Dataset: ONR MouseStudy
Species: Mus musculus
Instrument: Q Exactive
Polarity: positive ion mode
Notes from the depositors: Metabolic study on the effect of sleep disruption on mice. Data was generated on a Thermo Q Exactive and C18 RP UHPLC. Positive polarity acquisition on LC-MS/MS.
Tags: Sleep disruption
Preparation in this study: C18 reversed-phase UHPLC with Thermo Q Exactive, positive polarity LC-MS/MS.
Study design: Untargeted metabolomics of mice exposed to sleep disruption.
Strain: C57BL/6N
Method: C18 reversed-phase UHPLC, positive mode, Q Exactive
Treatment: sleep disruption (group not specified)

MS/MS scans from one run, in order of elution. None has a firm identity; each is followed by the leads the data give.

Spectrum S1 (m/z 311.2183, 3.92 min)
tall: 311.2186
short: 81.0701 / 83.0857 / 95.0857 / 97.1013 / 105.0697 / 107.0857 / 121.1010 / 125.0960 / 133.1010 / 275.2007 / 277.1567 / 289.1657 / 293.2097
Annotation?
Neutral losses: H2O to 293.2097. By mass alone: 107.0857 C8H11+, 105.0697 C8H9+, 97.1013 C7H13+, 95.0857 C7H11+, 83.0857 C6H11+, 81.0701 C6H9+.

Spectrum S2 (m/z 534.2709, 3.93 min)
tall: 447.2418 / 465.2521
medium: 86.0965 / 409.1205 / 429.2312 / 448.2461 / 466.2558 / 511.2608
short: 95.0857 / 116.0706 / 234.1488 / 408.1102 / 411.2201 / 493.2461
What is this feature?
By mass alone: 116.0706 C5H10NO2+, 95.0857 C7H11+, 86.0965 C5H12N+. Commonly read as 86.0965 (leucine or isoleucine immonium), though other structures fit. Formula candidates: C25H44NO9S+, score 0.09.

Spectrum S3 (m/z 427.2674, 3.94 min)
tall: 427.2668 [C21H40NaO7+ precursor]
short: 81.0701 [C6H9+] / 95.0855 [C7H11+] / 107.0855 [C8H11+] / 109.1013 [C8H13+] / 121.1007 / 132.0765 / 133.1011 / 136.1121 / 159.1169 [C12H15+] / 173.1331 [C13H17+] / 355.2635 / 356.2673 / 373.2741
Annotation?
Ion formula probably C21H40NaO7+. This ion alone may not settle the call.

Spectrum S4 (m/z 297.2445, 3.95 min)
tall: 67.0546 [C5H7+] / 81.0701 [C6H9+] / 85.1013 [C6H13+] / 95.0855 [C7H11+] / 113.0961 [C7H13O+] / 145.1013 [C11H13+] / 279.2311 [C18H31O2+ (H2O lost)]
medium: 93.0699 [C7H9+] / 109.1012 [C8H13+] / 121.1013 / 123.1170 [C9H15+] / 133.1013 / 149.1324 [C11H17+] / 251.1798
What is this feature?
Ion formula probably C18H33O3+. A better scan would help confirm this.

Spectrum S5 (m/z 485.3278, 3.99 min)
tall: 81.0700 [C6H9+] / 95.0855 [C7H11+] / 107.0855 [C8H11+] / 109.1012 [C8H13+] / 119.0856 [C9H11+] / 121.1012 / 133.1012 / 145.1010 [C11H13+] / 147.1167 [C11H15+] / 149.1326 [C11H17+] / 159.1168 [C12H15+] / 173.1324 [C13H17+] / 175.1479 [C13H19+] / 187.1481 [C14H19+]
Identity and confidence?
C30H45O5+; most likely C30H44O5 as [M+H]+. No structure assigned.

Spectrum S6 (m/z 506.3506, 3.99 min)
tall: 173.1326 [C13H17+] / 175.1482 [C13H19+] / 187.1481 [C14H19+] / 191.1430 [C13H19O+] / 193.1587 [C13H21O+] / 407.2950 [C28H39O2+ (CH9NO4 lost)]
medium: 95.0855 [C7H11+] / 119.0856 [C9H11+] / 121.1012 / 145.1012 [C11H13+] / 159.1169 [C12H15+] / 161.1325 [C12H17+] / 209.1533 [C13H21O2+] / 425.3045 [C28H41O3+ (CH7NO3 lost)]
What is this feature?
C29H48NO6+; most likely C29H44O6 as [M+NH4]+. No structure assigned. A better scan would help confirm this.

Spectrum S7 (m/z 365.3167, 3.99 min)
tall: 72.0811 [C4H10N+] / 348.2899 [C22H38NO2+ (NH3 lost)] / 365.3165 [C22H41N2O2+ precursor]
medium: 70.0654 [C4H8N+] / 81.0701 [C6H9+] / 95.0856 [C7H11+] / 283.1689 / 349.2932
short: 67.0546 [C5H7+] / 69.0702 [C5H9+] / 135.1166 [C10H15+] / 237.1637 / 284.1719 / 329.1750
Identity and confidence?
Tentatively the lipid FA 18:3;O amide of putrescine (C22H40N2O2, [M+H]+).

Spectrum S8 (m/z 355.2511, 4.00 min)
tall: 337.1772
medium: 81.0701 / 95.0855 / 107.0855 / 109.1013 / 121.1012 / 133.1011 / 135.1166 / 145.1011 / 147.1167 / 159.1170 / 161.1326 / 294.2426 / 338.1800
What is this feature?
By mass alone: 161.1326 C12H17+, 147.1167 C11H15+, 145.1011 C11H13+, 135.1166 C10H15+, 109.1013 C8H13+, 107.0855 C8H11+, 95.0855 C7H11+, 81.0701 C6H9+.

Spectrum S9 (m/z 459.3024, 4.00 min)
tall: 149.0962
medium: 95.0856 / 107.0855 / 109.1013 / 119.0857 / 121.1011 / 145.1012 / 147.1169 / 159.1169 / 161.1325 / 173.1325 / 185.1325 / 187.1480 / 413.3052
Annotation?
By mass alone: 173.1325 C13H17+, 161.1325 C12H17+, 159.1169 C12H15+, 147.1169 C11H15+, 145.1012 C11H13+, 119.0857 C9H11+, 109.1013 C8H13+, 107.0855 C8H11+, 95.0856 C7H11+. Formula candidates: C28H44O3P+, score 0.18; C23H43N2O7+, score 0.09; C30H39N2O2+, score 0.09.

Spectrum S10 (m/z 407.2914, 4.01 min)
tall: 189.1119 / 353.2475 [C24H33O2+ (C4H6 lost)] / 371.2585
medium: 81.0700 [C6H9+] / 95.0856 [C7H11+] / 109.1012 [C8H13+] / 121.1012 / 145.1013 [C11H13+] / 173.1171 / 187.1481 [C14H19+] / 243.1380 [C16H19O2+] / 307.2396 [C23H31+] / 354.2521 / 407.2929 [C28H39O2+ precursor]
What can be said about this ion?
Ion formula probably C28H39O2+. This ion alone may not settle the call.

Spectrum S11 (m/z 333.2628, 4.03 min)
tall: 81.0700 [C6H9+] / 95.0855 [C7H11+] / 142.0264 / 279.2313 [C18H31O2+ (3 H2O lost)]
medium: 67.0546 [C5H7+] / 69.0702 [C5H9+] / 93.0698 [C7H9+] / 107.0854 [C8H11+] / 109.1011 [C8H13+] / 121.1011 / 123.1169 [C9H15+] / 269.1895 / 280.2346 / 315.1949
What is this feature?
C18H37O5+; most likely C18H36O5 as [M+H]+. No structure assigned. Likely class: Fatty Acyls.
Ranked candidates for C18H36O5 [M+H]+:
CCCCCC(O)C(O)CC(O)CCCCCCCCC(=O)O (in silico) 5%
9,10,13-trihydroxystearic acid, CCCCCC(O)CCC(O)C(O)CCCCCCCC(=O)O 4%
9,12,13-trihydroxyoctadecanoic acid, CCCCCC(O)C(O)CCC(O)CCCCCCCC(=O)O (in silico) 3%
none of these 88%

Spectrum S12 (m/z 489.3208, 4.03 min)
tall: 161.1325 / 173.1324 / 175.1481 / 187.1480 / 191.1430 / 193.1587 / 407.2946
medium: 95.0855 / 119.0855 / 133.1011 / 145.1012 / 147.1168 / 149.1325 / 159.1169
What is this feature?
By mass alone: 173.1324 C13H17+, 161.1325 C12H17+, 159.1169 C12H15+, 149.1325 C11H17+, 147.1168 C11H15+, 145.1012 C11H13+, 119.0855 C9H11+, 95.0855 C7H11+.

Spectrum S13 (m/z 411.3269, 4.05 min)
tall: 81.0701 [C6H9+] / 95.0855 [C7H11+] / 107.0855 [C8H11+] / 118.0862 / 161.1326 [C12H17+] / 245.1898 [C17H25O+] / 411.3263 [C28H43O2+ precursor]
medium: 105.0699 [C8H9+] / 119.0855 [C9H11+] / 121.1012 / 133.1012 / 147.1168 [C11H15+] / 191.1431 [C13H19O+] / 393.3173 [C28H41O+ (H2O lost)]
Which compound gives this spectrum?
Composition C28H43O2+; not identified further.

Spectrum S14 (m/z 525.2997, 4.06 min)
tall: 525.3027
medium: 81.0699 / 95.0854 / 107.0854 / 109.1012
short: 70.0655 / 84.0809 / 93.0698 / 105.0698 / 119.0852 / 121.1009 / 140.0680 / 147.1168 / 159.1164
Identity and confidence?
By mass alone: 147.1168 C11H15+, 119.0852 C9H11+, 109.1012 C8H13+, 107.0854 C8H11+, 105.0698 C8H9+, 95.0854 C7H11+, 93.0698 C7H9+, 84.0809 C5H10N+, 81.0699 C6H9+, 70.0655 C4H8N+. Commonly read as 84.0809 (lysine or pipecolate immonium), 70.0655 (proline immonium), though other structures fit.

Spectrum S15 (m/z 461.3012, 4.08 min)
tall: 84.0809 [C5H10N+] / 274.1432 [C16H20NO3+] / 337.1756 [C17H25N2O5+] / 393.2378 [C21H33N2O5+ (C5H8 lost)]
medium: 69.0702 [C5H9+] / 81.0699 [C6H9+] / 95.0855 [C7H11+] / 130.0861 [C6H12NO2+] / 133.0648 [C9H9O+] / 208.0969 [C11H14NO3+] / 338.1795 / 375.2274 [C21H31N2O4+ (C5H10O lost)] / 405.2385 [C22H33N2O5+ (C4H8 lost)] / 461.2973 [C26H41N2O5+ precursor]
Identity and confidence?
C26H41N2O5+; most likely C26H40N2O5 as [M+H]+. No structure assigned.

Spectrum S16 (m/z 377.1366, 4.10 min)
tall: 377.1359 [C21H22NaO5+ precursor]
short: 67.0545 [C5H7+] / 81.0700 [C6H9+] / 93.0698 [C7H9+] / 95.0854 [C7H11+] / 107.0854 [C8H11+] / 109.1014 [C8H13+] / 121.1013 / 131.0854 [C10H11+] / 257.0779 [C13H14NaO4+] / 297.2197 / 314.2470 / 358.2733 / 359.2209
Identity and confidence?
C21H22NaO5+; most likely C21H22O5 as [M+Na]+. No structure assigned. A better scan would help confirm this.

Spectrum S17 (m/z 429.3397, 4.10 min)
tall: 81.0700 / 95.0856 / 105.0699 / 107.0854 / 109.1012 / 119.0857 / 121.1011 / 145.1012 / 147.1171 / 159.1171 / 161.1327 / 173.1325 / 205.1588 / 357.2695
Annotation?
By mass alone: 173.1325 C13H17+, 161.1327 C12H17+, 159.1171 C12H15+, 147.1171 C11H15+, 145.1012 C11H13+, 119.0857 C9H11+, 109.1012 C8H13+, 107.0854 C8H11+, 105.0699 C8H9+, 95.0856 C7H11+, 81.0700 C6H9+.

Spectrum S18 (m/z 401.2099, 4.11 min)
tall: 222.1853 [C14H24NO+] / 308.1671 [C17H26NO2S+ (C2H7NO3 lost)]
medium: 145.0608 [C5H9N2O3+] / 179.0484 / 280.1723 [C16H26NOS+] / 309.1699
short: 81.0701 [C6H9+] / 95.0856 [C7H11+] / 155.1430 [C10H19O+] / 162.0219 [C5H8NO3S+] / 223.1691 [C14H23O2+] / 223.1891 / 262.1801 [C16H24NO2+] / 299.0304
What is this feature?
C19H33N2O5S+; most likely C19H32N2O5S as [M+H]+. No structure assigned.

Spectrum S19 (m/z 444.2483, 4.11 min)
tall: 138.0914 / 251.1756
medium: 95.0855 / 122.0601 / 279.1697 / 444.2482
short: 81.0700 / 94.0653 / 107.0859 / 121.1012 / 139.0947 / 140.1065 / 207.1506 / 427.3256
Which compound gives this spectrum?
By mass alone: 107.0859 C8H11+, 95.0855 C7H11+, 94.0653 C6H8N+, 81.0700 C6H9+. Formula candidates: C24H34N3O5+, score 0.20.

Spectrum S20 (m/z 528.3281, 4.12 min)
tall: 81.0701 [C6H9+] / 95.0856 [C7H11+] / 107.0854 [C8H11+] / 119.0855 [C9H11+] / 145.1012 [C11H13+] / 159.1170 [C12H15+] / 161.1327 [C12H17+] / 173.1324 [C13H17+] / 187.1479 [C14H19+] / 199.1480 [C15H19+] / 245.1532 [C16H21O2+] / 425.3080 [C28H41O3+] / 469.2958 [C29H41O5+ (C2H5NO lost)] / 528.3337 [C31H46NO6+ precursor]
Which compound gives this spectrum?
C31H46NO6+; most likely C31H45NO6 as [M+H]+. No structure assigned.

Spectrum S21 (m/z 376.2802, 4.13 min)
tall: 376.2848 [C23H38NO3+ precursor]
short: 70.0655 [C4H8N+] / 81.0699 [C6H9+] / 95.0856 [C7H11+] / 107.0855 [C8H11+] / 109.1012 [C8H13+] / 121.1009 / 131.0853 [C10H11+] / 201.0905 [C13H13O2+] / 271.1698 / 310.2734 [C19H36NO2+ (C4H2O lost)] / 339.3007 / 342.2434 [C22H32NO2+ (CH6O lost)] / 359.2690
Which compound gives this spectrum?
Ion formula probably C23H38NO3+.

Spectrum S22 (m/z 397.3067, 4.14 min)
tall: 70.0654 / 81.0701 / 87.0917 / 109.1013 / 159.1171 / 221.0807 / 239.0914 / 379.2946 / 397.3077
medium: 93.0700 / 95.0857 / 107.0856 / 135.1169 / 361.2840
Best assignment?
Neutral losses: H2O to 379.2946, 2 H2O to 361.2840. By mass alone: 159.1171 C12H15+, 135.1169 C10H15+, 109.1013 C8H13+, 107.0856 C8H11+, 95.0857 C7H11+, 93.0700 C7H9+, 87.0917 C4H11N2+, 81.0701 C6H9+, 70.0654 C4H8N+. Commonly read as 70.0654 (proline immonium), though other structures fit.

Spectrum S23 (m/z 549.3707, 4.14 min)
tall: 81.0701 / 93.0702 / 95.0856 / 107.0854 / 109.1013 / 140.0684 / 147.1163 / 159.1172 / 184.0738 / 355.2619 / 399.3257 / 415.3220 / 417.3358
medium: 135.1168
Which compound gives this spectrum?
By mass alone: 159.1172 C12H15+, 135.1168 C10H15+, 109.1013 C8H13+, 107.0854 C8H11+, 95.0856 C7H11+, 93.0702 C7H9+, 81.0701 C6H9+.

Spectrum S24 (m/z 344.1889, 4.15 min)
tall: 222.1854 [C14H24NO+] / 239.1465 [C14H23OS+] / 344.1892 [C17H30NO4S+ precursor]
medium: 57.0704 [C4H9+] / 71.0859 [C5H11+] / 81.0700 [C6H9+] / 88.0394 [C3H6NO2+] / 95.0855 [C7H11+] / 139.0211 [C7H7OS+] / 155.1431 [C10H19O+] / 223.1692 [C14H23O2+] / 240.1956 [C14H26NO2+] / 258.1519 [C13H24NO2S+ (C4H6O2 lost)] / 280.1727 [C16H26NOS+ (CH2O2 + H2O lost)]
Best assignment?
C17H30NO4S+; most likely C17H29NO4S as [M+H]+. No structure assigned.

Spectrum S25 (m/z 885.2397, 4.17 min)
tall: 177.0544 [C10H9O3+] / 343.0788
medium: 145.0287 [C9H5O2+] / 180.1024 / 199.0381
short: 66.9121 / 70.0654 / 72.0812 / 86.0967 / 120.0814 / 127.0394 [C6H7O3+] / 150.8254 / 329.0873 [C14H17O9+] / 344.0820
What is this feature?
[M+Na]+ of C40H46O21; a weak lead is COc1cc(C=CC(=O)OCC2OC(COC(C)=O)(OC3OC(COC(C)=O)C(OC(C)=O)C(OC(C)=O)C3O)C(OC(=O)C=Cc3ccc(O)c(OC)c3)C2O)ccc1O or something close to it.
Ranked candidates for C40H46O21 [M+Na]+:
COc1cc(C=CC(=O)OCC2OC(COC(C)=O)(OC3OC(COC(C)=O)C(OC(C)=O)C(O)C3OC(C)=O)C(OC(=O)C=Cc3ccc(O)c(OC)c3)C2O)ccc1O 8%
COc1cc(C=CC(=O)OCC2OC(COC(C)=O)(OC3OC(COC(C)=O)C(O)C(OC(C)=O)C3OC(C)=O)C(OC(=O)C=Cc3ccc(O)c(OC)c3)C2O)ccc1O 4%
COc1cc(C=CC(=O)OCC2OC(CO)(OC3OC(COC(C)=O)C(OC(C)=O)C(OC(C)=O)C3OC(C)=O)C(OC(=O)C=Cc3ccc(O)c(OC)c3)C2O)ccc1O 4%
COc1cc(C=CC(=O)OCC2OC(COC(C)=O)(OC3OC(COC(C)=O)C(OC(C)=O)C(OC(C)=O)C3O)C(OC(=O)C=Cc3ccc(O)c(OC)c3)C2O)ccc1O 4%
none of these 80%

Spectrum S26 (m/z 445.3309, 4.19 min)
tall: 97.0648 [C6H9O+] / 159.1169 [C12H15+] / 427.2465 / 427.3209 [C28H43O3+ (H2O lost)]
medium: 95.0855 [C7H11+] / 107.0854 [C8H11+] / 119.0854 [C9H11+] / 121.1011 / 161.1324 [C12H17+] / 173.1324 [C13H17+] / 199.1477 [C15H19+] / 369.2796 [C25H37O2+ (C3H8O2 lost)] / 428.2510 / 428.3204
Which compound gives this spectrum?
C28H45O4+; most likely C28H44O4 as [M+H]+. No structure assigned.

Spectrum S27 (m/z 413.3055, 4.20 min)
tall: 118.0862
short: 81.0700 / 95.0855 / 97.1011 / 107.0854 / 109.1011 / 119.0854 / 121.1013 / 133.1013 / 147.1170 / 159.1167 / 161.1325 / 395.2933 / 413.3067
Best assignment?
Composition C27H41O3+; not identified further. Some main peaks are unassigned, so the spectrum may be mixed.

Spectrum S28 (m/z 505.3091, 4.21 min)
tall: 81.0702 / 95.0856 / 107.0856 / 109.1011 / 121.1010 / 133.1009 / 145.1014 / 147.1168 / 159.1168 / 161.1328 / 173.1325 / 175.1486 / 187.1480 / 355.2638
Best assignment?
By mass alone: 173.1325 C13H17+, 161.1328 C12H17+, 159.1168 C12H15+, 147.1168 C11H15+, 145.1014 C11H13+, 109.1011 C8H13+, 107.0856 C8H11+, 95.0856 C7H11+, 81.0702 C6H9+. Formula candidates: C28H45N2O4S+, score 0.23.

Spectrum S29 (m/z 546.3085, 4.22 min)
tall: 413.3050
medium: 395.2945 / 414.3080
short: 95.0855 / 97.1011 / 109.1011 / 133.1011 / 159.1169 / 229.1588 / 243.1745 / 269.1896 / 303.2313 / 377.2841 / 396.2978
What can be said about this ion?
Ion formula probably C27H48NO8S+.
